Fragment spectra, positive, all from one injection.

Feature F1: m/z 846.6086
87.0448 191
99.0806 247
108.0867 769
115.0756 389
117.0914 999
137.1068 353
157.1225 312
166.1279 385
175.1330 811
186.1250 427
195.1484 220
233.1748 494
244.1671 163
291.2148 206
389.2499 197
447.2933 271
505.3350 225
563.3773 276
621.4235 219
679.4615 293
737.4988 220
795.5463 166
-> Small ions: 117.0914 C6H13O2+, 87.0448 C4H7O2+. No formula scored well. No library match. Eluted at 8.2 min.

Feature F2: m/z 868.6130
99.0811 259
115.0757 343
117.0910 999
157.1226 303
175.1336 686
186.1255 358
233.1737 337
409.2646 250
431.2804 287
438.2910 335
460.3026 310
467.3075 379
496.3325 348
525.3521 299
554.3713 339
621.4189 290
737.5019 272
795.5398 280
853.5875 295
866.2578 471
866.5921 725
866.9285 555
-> Small ions: 99.0811 C6H11O+. No formula scored well. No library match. Eluted at 8.3 min.

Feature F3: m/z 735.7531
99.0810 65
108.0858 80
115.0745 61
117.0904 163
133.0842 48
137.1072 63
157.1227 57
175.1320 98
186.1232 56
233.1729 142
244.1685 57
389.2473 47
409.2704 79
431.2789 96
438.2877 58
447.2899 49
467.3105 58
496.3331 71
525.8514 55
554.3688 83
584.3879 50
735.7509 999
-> Small ions: 137.1072 C8H13N2+, 99.0810 C6H11O+. No formula scored well. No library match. Eluted at 8.3 min.

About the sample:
Instrument: impact HD
Run type: blank
Project: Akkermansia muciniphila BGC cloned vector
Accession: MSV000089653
